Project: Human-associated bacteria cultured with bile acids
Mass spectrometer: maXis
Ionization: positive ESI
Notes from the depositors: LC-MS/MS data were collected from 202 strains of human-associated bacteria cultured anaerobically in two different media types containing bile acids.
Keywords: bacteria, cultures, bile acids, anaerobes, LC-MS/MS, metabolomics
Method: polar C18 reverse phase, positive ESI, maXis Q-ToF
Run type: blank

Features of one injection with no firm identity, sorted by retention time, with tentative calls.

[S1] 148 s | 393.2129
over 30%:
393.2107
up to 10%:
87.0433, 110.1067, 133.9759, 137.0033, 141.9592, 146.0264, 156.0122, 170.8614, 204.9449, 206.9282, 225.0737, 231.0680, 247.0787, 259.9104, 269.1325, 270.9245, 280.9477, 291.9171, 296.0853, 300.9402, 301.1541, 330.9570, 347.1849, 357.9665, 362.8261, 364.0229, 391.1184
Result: Best ion formula, uncertain: C19H29N4O5+. A better scan would help confirm this.

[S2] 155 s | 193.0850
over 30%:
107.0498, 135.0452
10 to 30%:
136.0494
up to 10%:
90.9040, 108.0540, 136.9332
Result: Ion formula C11H13O3+; adduct and structure open. A better scan would help confirm this.

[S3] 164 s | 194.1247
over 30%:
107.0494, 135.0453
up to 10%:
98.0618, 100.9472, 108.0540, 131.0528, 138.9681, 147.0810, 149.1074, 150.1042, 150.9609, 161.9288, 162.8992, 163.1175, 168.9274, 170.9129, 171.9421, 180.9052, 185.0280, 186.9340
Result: Formula: undetermined. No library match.

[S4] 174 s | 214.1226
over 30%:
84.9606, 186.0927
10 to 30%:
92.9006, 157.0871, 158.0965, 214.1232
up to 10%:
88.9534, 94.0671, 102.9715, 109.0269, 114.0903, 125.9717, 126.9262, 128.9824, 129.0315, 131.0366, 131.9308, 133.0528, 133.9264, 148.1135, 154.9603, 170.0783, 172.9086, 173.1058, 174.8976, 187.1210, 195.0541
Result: Best ion formula, uncertain: C14H16NO+.

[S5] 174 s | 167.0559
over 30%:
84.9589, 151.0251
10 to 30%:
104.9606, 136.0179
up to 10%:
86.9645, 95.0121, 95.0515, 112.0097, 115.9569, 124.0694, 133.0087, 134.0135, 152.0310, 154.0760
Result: Best ion formula, uncertain: C5H11O6+. A better scan would help confirm this. Much of the strong signal is not assigned to this ion.

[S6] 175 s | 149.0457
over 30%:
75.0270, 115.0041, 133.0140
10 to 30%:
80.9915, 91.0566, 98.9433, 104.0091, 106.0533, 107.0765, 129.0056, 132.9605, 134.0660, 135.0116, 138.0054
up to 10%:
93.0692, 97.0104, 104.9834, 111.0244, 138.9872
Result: Best ion formula, uncertain: C6H13S2+. Much of the strong signal is not assigned to this ion.

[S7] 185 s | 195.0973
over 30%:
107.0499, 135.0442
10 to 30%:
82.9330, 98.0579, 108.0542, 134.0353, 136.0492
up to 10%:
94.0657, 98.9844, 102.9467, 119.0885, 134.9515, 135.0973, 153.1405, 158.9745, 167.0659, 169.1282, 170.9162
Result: By mass alone: 94.0657 C6H8N+. Formula: undetermined. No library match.

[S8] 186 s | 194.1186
over 30%:
107.0501 [C7H7O+ (loss of C4H9NO)], 135.0449 [C8H7O2+ (loss of C3H9N)]
10 to 30%:
136.0463
up to 10%:
83.9298, 109.9297, 118.9171, 118.9436, 124.1078, 129.0704 [C10H9+ (loss of CH7NO2)], 132.9022, 135.1018, 136.9272, 143.9921, 161.9598, 170.9128, 172.9518, 186.0591, 190.9040, 194.1162 [C11H16NO2+ precursor]
Result: Ion formula C11H16NO2+; adduct and structure open. A better scan would help confirm this.
Candidates, with the chance of each: (4-carboxyphenyl)methyl-trimethylazanium, C[N+](C)(C)Cc1ccc(C(=O)O)cc1 as [M]+, p=13%; 2-phenyl-2-(trimethylazaniumyl)acetate, C[N+](C)(C)C(C(=O)[O-])c1ccccc1 as [M+H]+, p=3%; C[N+](C)(C)CC(=O)c1ccc(O)cc1 as [M]+ (in silico), p=3%; other, p=81%

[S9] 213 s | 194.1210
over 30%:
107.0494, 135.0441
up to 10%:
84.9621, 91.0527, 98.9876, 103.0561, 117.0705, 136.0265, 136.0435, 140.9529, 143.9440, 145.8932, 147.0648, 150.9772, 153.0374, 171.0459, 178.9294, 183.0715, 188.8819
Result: Formula: undetermined. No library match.

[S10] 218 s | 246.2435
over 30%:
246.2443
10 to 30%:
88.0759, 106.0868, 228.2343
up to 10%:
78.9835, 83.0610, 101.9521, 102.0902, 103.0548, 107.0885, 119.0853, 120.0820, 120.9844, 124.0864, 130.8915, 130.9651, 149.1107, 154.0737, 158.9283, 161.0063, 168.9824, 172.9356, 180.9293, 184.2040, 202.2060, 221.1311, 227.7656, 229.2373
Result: Ion formula C14H32NO2+; adduct and structure open.

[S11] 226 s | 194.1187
over 30%:
107.0500 [C7H7O+ (loss of C4H9NO)], 135.0440 [C8H7O2+ (loss of C3H9N)]
10 to 30%:
172.9489
up to 10%:
79.0570, 81.0699 [C6H9+], 82.9346, 83.9295, 83.9448, 84.9613, 91.0583, 98.0713, 106.0464, 108.0492, 111.0258, 124.9923, 134.0639, 150.9000, 174.9533, 179.0341, 192.1676
Result: Ion formula C11H16NO2+; adduct and structure open. A better scan would help confirm this.

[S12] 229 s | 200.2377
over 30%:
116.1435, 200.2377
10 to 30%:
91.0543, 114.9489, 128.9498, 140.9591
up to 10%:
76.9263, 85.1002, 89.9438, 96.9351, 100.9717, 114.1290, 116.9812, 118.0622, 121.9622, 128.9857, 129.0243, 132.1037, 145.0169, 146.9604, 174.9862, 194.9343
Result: Best ion formula, uncertain: C13H30N+.

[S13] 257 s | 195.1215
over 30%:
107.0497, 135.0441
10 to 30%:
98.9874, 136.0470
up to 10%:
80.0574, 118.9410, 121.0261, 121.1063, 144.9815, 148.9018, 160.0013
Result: Ion formula C11H16NO2+; adduct and structure open. What was isolated is the M+1 isotope of that ion.

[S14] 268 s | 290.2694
over 30%:
242.2481 [C15H32NO+ (loss of CH4O2)], 290.2682 [C16H36NO3+ precursor]
10 to 30%:
88.0763 [C4H10NO+], 100.0754 [C5H10NO+], 112.9888, 118.0885, 136.9298, 224.9237, 243.2478
up to 10%:
164.9271, 172.9081, 192.9096, 201.0443, 207.9174, 210.2271, 211.2225, 231.0495, 248.8405, 250.9480, 252.9050, 288.3158
Result: C16H36NO3+; most likely C16H35NO3 as [M+H]+. No structure assigned.
Candidates, with the chance of each: 16-hydroxypalmitic acid, O=C(O)CCCCCCCCCCCCCCCO as [M+NH4]+, p=11%; N,N-bis(2-hydroxyethyl)dodecan-1-amine oxide, CCCCCCCCCCCC[N+]([O-])(CCO)CCO as [M+H]+, p=4%; other, p=85%

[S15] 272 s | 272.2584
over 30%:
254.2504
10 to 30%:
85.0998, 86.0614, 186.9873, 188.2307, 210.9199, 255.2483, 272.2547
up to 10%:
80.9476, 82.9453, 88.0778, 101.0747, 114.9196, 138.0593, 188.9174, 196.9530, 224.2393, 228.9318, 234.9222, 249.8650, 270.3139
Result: Best ion formula, uncertain: C16H34NO2+.

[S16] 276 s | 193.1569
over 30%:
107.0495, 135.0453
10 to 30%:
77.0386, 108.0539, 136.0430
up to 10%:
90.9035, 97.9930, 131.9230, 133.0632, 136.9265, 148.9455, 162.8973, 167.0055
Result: By mass alone: 77.0386 C6H5+. Formula: undetermined. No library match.

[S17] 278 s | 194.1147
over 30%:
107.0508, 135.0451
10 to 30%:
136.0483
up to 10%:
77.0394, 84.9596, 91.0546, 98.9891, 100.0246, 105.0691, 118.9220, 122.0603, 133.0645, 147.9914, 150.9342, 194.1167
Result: By mass alone: 122.0603 C7H8NO+. Formula: undetermined. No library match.

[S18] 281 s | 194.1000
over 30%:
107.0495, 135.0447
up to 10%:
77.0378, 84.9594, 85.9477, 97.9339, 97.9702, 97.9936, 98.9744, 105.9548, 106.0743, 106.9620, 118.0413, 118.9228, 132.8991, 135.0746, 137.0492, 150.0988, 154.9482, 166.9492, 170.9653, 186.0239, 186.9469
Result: By mass alone: 77.0378 C6H5+. Formula: undetermined. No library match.

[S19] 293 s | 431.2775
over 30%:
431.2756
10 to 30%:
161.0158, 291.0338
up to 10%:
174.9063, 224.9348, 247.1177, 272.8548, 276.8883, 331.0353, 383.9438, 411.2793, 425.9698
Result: Best ion formula, uncertain: C24H40NaO5+. A better scan would help confirm this.
